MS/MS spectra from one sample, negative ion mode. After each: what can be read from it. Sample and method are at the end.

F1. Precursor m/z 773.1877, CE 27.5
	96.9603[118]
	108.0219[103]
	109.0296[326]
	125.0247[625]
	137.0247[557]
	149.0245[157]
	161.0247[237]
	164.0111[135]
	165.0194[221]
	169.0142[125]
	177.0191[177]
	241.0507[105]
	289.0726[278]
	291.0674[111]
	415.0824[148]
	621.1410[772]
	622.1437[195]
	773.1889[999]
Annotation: Small ions: 125.0247 C6H5O3-, 109.0296 C6H5O2-.

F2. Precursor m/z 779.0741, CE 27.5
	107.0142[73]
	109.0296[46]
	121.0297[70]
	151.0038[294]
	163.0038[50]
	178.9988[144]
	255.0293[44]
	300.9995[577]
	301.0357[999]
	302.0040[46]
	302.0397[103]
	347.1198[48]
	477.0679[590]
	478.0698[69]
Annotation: Tentative composition C35H23O21-. Confidence 0.63.
Fragment ions: 301.0357 = C15H9O7- | 121.0297 = C7H5O2- | 109.0296 = C6H5O2-

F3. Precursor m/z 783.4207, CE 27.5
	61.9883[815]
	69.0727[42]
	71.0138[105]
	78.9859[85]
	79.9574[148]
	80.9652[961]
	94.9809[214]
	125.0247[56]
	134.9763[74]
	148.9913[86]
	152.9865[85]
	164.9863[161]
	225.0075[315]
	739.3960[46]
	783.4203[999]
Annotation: Small ions: 125.0247 C6H5O3-, 71.0138 C3H3O2-.

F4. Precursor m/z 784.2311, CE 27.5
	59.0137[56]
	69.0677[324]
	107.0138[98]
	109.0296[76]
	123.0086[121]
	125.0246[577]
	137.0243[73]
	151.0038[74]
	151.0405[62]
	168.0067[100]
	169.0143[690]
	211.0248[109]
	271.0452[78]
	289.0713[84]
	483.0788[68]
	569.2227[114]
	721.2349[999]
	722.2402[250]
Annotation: Small ions: 125.0246 C6H5O3-, 109.0296 C6H5O2-, 59.0137 C2H3O2-.

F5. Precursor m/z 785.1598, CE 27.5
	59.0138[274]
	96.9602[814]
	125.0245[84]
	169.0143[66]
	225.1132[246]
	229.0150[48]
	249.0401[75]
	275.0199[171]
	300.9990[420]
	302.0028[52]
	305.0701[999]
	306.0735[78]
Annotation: Small ions: 125.0245 C6H5O3-, 59.0138 C2H3O2-.

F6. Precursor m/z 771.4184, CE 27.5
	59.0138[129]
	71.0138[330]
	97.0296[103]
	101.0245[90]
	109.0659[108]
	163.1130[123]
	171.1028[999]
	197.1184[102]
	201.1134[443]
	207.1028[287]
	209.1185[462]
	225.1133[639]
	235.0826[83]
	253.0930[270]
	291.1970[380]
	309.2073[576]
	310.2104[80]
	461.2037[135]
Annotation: Tentative composition C39H63O15-. Confidence 0.59.
Fragment ions: 461.2037 = C21H33O11- | 309.2073 = C18H29O4- | 291.1970 = C18H27O3- | 253.0930 = C9H17O8- | 235.0826 = C9H15O7- | 225.1133 = C12H17O4- | 209.1185 = C12H17O3- | 207.1028 = C12H15O3- | 201.1134 = C10H17O4- | 197.1184 = C11H17O3- | 171.1028 = C9H15O3- | 163.1130 = C11H15O- | 109.0659 = C7H9O- | 101.0245 = C4H5O3- | 97.0296 = C5H5O2- | 71.0138 = C3H3O2- | 59.0138 = C2H3O2-

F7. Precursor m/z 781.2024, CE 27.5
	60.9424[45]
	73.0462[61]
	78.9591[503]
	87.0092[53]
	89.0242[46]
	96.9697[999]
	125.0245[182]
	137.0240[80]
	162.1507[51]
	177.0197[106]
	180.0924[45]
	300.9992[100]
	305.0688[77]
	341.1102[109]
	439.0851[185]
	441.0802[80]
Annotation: Small ions: 162.1507 C8H20NO2-, 125.0245 C6H5O3-, 87.0092 C3H3O3-.

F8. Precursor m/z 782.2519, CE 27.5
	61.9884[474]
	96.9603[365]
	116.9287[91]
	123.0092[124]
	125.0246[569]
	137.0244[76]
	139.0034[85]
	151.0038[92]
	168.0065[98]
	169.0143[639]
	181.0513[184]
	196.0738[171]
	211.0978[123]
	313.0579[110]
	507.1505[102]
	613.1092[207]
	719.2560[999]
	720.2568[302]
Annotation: Small ions: 125.0246 C6H5O3-.

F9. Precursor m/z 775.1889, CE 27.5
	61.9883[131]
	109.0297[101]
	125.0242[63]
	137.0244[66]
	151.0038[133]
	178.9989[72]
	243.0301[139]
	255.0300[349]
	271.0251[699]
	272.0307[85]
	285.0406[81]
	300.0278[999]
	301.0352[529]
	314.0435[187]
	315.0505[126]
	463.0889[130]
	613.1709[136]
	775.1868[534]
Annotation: Tentative composition C39H35O17-. Confidence 0.84.
Fragment ions: 775.1868 = precursor | 613.1709 = C34H29O11- | 463.0889 = C21H19O12- | 315.0505 = C16H11O7- | 314.0435 = C16H10O7-• | 301.0352 = C15H9O7- | 300.0278 = C15H8O7-• | 285.0406 = C15H9O6- | 243.0301 = C13H7O5- | 137.0244 = C7H5O3- | 125.0242 = C6H5O3- | 109.0297 = C6H5O2-

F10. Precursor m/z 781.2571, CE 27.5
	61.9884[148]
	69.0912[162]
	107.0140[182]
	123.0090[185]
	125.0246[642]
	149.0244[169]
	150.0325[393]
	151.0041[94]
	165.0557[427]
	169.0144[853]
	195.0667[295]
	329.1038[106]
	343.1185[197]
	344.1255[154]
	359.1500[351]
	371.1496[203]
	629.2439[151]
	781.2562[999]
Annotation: Small ions: 125.0246 C6H5O3-.

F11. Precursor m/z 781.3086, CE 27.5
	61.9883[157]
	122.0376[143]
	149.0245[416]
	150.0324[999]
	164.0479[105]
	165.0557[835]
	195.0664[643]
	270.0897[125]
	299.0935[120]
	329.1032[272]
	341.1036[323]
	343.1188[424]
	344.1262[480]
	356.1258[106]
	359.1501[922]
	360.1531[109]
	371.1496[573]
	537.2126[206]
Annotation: Tentative composition C41H49O15-. Confidence 0.83.
Fragment ions: 537.2126 = C30H33O9- | 371.1496 = C21H23O6- | 359.1501 = C20H23O6- | 356.1258 = C20H20O6-• | 344.1262 = C19H20O6-• | 343.1188 = C19H19O6- | 341.1036 = C19H17O6- | 329.1032 = C18H17O6- | 299.0935 = C17H15O5- | 270.0897 = C16H14O4-• | 195.0664 = C10H11O4- | 165.0557 = C9H9O3- | 164.0479 = C9H8O3-• | 150.0324 = C8H6O3-• | 149.0245 = C8H5O3- | 122.0376 = C7H6O2-•

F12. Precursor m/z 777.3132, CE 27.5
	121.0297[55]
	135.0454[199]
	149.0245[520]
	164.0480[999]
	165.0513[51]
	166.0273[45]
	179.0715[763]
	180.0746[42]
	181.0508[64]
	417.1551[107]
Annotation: Tentative composition C42H49O14-. Confidence 0.69.
Fragment ions: 417.1551 = C22H25O8- | 181.0508 = C9H9O4- | 179.0715 = C10H11O3- | 164.0480 = C9H8O3-• | 149.0245 = C8H5O3- | 135.0454 = C8H7O2- | 121.0297 = C7H5O2-

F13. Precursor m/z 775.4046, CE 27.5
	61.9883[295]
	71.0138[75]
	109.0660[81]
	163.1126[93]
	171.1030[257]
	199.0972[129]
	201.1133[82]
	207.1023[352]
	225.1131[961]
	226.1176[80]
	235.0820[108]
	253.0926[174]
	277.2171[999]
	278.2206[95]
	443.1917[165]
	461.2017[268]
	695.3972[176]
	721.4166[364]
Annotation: Small ions: 171.1030 C9H15O3-, 109.0660 C7H9O-, 71.0138 C3H3O2-.

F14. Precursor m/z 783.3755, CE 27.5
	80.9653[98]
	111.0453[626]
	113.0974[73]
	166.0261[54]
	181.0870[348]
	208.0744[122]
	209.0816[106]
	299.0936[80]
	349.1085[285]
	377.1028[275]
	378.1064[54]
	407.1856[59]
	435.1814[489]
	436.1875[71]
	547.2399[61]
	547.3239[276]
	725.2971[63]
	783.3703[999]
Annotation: Small ions: 166.0261 C6H4N3O3-, 113.0974 C7H13O-, 111.0453 C6H7O2-.

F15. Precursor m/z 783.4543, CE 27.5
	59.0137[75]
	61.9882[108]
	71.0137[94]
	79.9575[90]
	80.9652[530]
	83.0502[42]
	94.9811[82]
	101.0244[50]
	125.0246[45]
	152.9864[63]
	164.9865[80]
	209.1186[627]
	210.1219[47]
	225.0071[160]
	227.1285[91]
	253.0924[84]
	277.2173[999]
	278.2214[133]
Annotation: Small ions: 71.0137 C3H3O2-, 59.0137 C2H3O2-.

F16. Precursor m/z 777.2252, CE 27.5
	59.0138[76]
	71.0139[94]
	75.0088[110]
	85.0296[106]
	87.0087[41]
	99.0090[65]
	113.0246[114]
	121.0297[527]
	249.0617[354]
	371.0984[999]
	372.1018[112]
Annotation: Tentative composition C36H41O19-. Confidence 0.63.
Fragment ions: 371.0984 = C16H19O10- | 249.0617 = C9H13O8- | 121.0297 = C7H5O2- | 113.0246 = C5H5O3- | 99.0090 = C4H3O3- | 87.0087 = C3H3O3- | 85.0296 = C4H5O2- | 75.0088 = C2H3O3- | 71.0139 = C3H3O2- | 59.0138 = C2H3O2-

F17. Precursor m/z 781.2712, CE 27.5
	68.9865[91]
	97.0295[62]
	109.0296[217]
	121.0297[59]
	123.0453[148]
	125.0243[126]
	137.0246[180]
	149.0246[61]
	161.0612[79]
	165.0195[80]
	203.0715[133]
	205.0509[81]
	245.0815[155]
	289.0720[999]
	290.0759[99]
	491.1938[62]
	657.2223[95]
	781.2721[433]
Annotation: Small ions: 125.0243 C6H5O3-, 123.0453 C7H7O2-, 109.0296 C6H5O2-, 97.0295 C5H5O2-.

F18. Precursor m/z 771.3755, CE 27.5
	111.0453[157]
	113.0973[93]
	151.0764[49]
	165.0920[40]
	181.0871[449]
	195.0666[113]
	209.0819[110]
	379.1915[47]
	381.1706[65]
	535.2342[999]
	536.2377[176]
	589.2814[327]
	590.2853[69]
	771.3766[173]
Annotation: Small ions: 113.0973 C7H13O-, 111.0453 C6H7O2-.

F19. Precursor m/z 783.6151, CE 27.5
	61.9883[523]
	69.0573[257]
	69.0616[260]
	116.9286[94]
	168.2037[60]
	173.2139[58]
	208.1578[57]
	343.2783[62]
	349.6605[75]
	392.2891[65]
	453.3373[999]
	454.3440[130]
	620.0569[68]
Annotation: Tentative composition C49H83O7-.

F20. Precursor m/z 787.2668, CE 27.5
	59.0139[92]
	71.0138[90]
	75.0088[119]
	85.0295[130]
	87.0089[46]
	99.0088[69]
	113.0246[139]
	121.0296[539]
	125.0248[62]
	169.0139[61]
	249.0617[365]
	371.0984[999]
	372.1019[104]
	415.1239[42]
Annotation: Likely formula C35H48O20 ([M-H]-, ion C35H47O20-). Confidence 0.82.
Fragment ions: 415.1239 = C18H23O11- | 371.0984 = C16H19O10- | 249.0617 = C9H13O8- | 169.0139 = C7H5O5- | 125.0248 = C6H5O3- | 121.0296 = C7H5O2- | 113.0246 = C5H5O3- | 99.0088 = C4H3O3- | 87.0089 = C3H3O3- | 85.0295 = C4H5O2- | 75.0088 = C2H3O3- | 71.0138 = C3H3O2- | 59.0139 = C2H3O2-

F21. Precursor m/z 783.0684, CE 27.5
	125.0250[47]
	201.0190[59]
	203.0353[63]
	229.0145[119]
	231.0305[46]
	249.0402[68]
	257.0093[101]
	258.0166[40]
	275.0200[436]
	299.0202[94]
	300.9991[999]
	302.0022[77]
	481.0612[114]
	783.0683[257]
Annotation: [M-H]- of C34H24O22; a weak lead is O=C1OC2C(O)OC3COC(=O)c4cc(O)c(O)c(O)c4-c4c(cc(O)c(O)c4O)C(=O)OC3C2OC(=O)c2cc(O)c(O)c(O)c2-c2cc1c(O)c(O)c2O or something close to it. Class: Tannins. Confidence 0.52.
Candidates for C34H24O22 [M-H]-, with the chance of each: Pedunculagin, O=C1OCC2OC(O)C3OC(=O)c4cc(O)c(O)c(O)c4-c4c(cc(O)c(O)c4O)C(=O)OC3C2OC(=O)c2cc(O)c(O)c(O)c2-c2c1cc(O)c(O)c2O (35%) | O=C1OCC2OC(O)C3OC(=O)c4cc(O)c(O)c(O)c4-c4c(cc(O)c(O)c4O)C(=O)OC2C3OC(=O)c2cc(O)c(O)c(O)c2-c2c1cc(O)c(O)c2O (5%) | O=C1OC2C(O)OC3COC(=O)c4cc(O)c(O)c(O)c4-c4c(cc(O)c(O)c4O)C(=O)OC3C2OC(=O)c2cc(O)c(O)c(O)c2-c2cc1c(O)c(O)c2O (4%) | O=C1OCC2OC3OC(=O)c4cc(O)c(O)c(O)c4-c4c(cc(O)c(O)c4O)C(=O)OC(C3O)C2OC(=O)c2cc(O)c(O)c(O)c2-c2c1cc(O)c(O)c2O (3%) | not listed (53%)
Fragment ions: 783.0683 = precursor | 275.0200 = C13H7O7- | 249.0402 = C12H9O6- | 231.0305 = C12H7O5- | 203.0353 = C11H7O4- | 125.0250 = C6H5O3-

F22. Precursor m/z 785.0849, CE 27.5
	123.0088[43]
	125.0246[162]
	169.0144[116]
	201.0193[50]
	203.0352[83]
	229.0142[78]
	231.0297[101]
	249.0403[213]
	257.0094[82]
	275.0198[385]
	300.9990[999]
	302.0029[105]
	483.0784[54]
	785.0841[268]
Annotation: Likely formula C34H26O22 ([M-H]-, ion C34H25O22-). Class: Tannins. Confidence 0.99.
Candidates for C34H26O22 [M-H]-, with the chance of each: Tellimagrandin I, O=CC(OC(=O)c1cc(O)c(O)c(O)c1)C(OC(=O)c1cc(O)c(O)c(O)c1)C1OC(=O)c2cc(O)c(O)c(O)c2-c2c(cc(O)c(O)c2O)C(=O)OCC1O (9%) | O=C(OCC1OC(OC(=O)c2cc(O)c(O)c(O)c2)C(O)C2OC(=O)c3cc(O)c(O)c(O)c3-c3c(cc(O)c(O)c3O)C(=O)OC12)c1cc(O)c(O)c(O)c1 (6%) | not listed (85%)
Fragment ions: 785.0841 = precursor | 275.0198 = C13H7O7- | 249.0403 = C12H9O6- | 231.0297 = C12H7O5- | 203.0352 = C11H7O4- | 169.0144 = C7H5O5- | 125.0246 = C6H5O3-

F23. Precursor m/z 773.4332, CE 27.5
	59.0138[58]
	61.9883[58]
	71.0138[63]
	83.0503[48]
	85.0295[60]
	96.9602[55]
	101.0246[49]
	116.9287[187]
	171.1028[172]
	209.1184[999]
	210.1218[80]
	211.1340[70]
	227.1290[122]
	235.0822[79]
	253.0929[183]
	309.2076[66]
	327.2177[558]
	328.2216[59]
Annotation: Tentative composition C39H65O15-. Confidence 0.59.
Fragment ions: 327.2177 = C18H31O5- | 309.2076 = C18H29O4- | 253.0929 = C9H17O8- | 235.0822 = C9H15O7- | 227.1290 = C12H19O4- | 211.1340 = C12H19O3- | 209.1184 = C12H17O3- | 171.1028 = C9H15O3- | 101.0246 = C4H5O3- | 85.0295 = C4H5O2- | 83.0503 = C5H7O- | 71.0138 = C3H3O2- | 59.0138 = C2H3O2-

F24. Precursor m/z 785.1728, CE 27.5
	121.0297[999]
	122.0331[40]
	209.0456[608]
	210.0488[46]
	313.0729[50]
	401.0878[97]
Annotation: [M-H]- of C40H34O17; best candidate, uncertain: O=C(O)c1ccc(C(=O)OCCOC(=O)c2ccc(C(=O)OCCOC(=O)c3ccc(C(=O)OCCOC(=O)c4ccc(C(=O)OCCO)cc4)cc3)cc2)cc1. Confidence 0.67.
Candidates for C40H34O17 [M-H]-, with the chance of each: O=C(O)c1ccc(C(=O)OCCOC(=O)c2ccc(C(=O)OCCOC(=O)c3ccc(C(=O)OCCOC(=O)c4ccc(C(=O)OCCO)cc4)cc3)cc2)cc1 (67%) | not listed (33%)
Fragment ions: 401.0878 = C20H17O9- | 313.0729 = C17H13O6- | 209.0456 = C10H9O5- | 121.0297 = C7H5O2-

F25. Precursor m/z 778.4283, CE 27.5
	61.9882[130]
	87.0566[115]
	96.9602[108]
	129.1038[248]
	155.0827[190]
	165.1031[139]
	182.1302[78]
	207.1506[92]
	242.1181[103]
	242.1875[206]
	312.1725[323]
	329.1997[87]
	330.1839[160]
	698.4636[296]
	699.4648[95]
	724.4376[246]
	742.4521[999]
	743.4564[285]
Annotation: Precursor loses HCl to 742.4521, HPO3 to 698.4636. Small ions: 155.0827 C7H11N2O2-, 129.1038 C6H13N2O-, 87.0566 C3H7N2O-.

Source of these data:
Organism listed for the study: Callistemon rigidus
Instrument: Q Exactive
Study: Reference metabolome of Callistemon rigidus, several tissues, redundant spectra removed
